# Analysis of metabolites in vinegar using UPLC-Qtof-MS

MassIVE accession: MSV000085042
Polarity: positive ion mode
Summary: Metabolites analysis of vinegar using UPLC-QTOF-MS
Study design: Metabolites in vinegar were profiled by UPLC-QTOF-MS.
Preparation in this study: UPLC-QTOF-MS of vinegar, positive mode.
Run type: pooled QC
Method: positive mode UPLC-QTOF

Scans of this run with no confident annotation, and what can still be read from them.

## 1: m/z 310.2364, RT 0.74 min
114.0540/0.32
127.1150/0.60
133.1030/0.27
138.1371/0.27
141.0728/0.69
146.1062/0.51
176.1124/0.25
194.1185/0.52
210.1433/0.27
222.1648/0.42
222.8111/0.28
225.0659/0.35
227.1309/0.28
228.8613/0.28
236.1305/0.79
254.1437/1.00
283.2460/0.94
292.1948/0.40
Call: Tentative composition C16H33NNaO3+. Another ion of the same compound would help confirm this. Some main peaks are unassigned, so the spectrum may be mixed.

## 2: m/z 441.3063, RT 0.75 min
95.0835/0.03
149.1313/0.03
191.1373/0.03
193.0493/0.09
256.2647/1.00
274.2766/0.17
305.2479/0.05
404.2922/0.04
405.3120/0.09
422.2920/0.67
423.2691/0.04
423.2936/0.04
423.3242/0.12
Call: Formula candidates: C20H46N2O6P+ (score 0.14, explains 80%). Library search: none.

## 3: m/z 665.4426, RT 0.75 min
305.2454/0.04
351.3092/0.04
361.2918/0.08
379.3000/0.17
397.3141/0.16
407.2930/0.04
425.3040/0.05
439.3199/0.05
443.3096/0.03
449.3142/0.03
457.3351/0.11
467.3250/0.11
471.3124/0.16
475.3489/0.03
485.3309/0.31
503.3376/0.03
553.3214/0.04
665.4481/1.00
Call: Tentatively CCCCCCCCCCOCCOCCOCCOCCOCCOCCOCCOCCOCCOCCOCCO or a related isomer (C32H66O12, [M+Na]+). Another ion of the same compound would help confirm this. Estimated probability 0.51.
Peak formulas, by exact mass: m/z 361.2918 C20H41O5+ | m/z 379.3000 C20H43O6+ | m/z 425.3040 C21H45O8+ | m/z 439.3199 C22H47O8+ | m/z 449.3142 C23H45O8+ | m/z 467.3250 C23H47O9+ | m/z 471.3124 C22H47O10+ | m/z 485.3309 C23H49O10+ | m/z 553.3214 C24H50NaO12+ | m/z 665.4481 C32H66NaO12+ (precursor)

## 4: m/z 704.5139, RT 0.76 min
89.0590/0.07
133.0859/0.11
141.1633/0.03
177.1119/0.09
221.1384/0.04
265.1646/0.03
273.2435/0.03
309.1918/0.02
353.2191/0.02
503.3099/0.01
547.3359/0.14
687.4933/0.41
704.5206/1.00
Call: C34H74NO13+; most likely C34H70O13 as [M+NH4]+. No structure assigned. Estimated probability 0.89.
Peak formulas, by exact mass: m/z 89.0590 C4H9O2+ | m/z 133.0859 C6H13O3+ | m/z 141.1633 C10H21+ | m/z 177.1119 C8H17O4+ | m/z 221.1384 C10H21O5+ | m/z 265.1646 C12H25O6+ | m/z 547.3359 C24H51O13+ | m/z 687.4933 C34H71O13+ (NH3 lost) | m/z 704.5206 C34H74NO13+ (precursor)
Structure candidates for C34H70O13 [M+NH4]+, most likely first: CCCCCCCCCCOCCOCCOCCOCCOCCOCCOCCOCCOCCOCCOCCOCCO (45%) | something else (55%)

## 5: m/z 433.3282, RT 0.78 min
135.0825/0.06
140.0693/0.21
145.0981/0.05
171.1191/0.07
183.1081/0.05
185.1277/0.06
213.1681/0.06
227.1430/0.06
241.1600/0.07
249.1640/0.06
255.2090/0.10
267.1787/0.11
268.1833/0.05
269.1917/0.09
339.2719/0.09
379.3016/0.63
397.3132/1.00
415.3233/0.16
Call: C27H45O4+; most likely C27H44O4 as [M+H]+. No structure assigned.

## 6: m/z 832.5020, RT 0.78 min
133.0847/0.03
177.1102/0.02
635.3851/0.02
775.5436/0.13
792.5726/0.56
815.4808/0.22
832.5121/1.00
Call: Tentative composition C44H76NNaO10P+. Another ion of the same compound would help confirm this.

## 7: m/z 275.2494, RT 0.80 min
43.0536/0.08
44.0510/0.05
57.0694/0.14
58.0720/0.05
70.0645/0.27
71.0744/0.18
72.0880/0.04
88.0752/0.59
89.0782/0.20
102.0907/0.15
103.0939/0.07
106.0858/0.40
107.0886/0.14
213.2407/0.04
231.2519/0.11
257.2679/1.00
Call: Fragments with one fitting formula: 70.0645 C4H8N+, 57.0694 C4H9+, 44.0510 C2H6N+, 43.0536 C3H7+. Commonly read as 70.0645 (proline immonium), though other structures fit. Formula: undetermined. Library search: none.

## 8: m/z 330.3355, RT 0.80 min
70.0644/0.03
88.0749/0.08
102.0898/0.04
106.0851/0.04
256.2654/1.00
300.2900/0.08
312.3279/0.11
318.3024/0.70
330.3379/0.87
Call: Tentative composition C20H44NO2+. Estimated probability 0.70.
Peak formulas, by exact mass: m/z 256.2654 C16H34NO+ (C4H10O lost) | m/z 300.2900 C18H38NO2+ (C2H6 lost) | m/z 312.3279 C20H42NO+ (H2O lost) | m/z 330.3379 C20H44NO2+ (precursor)
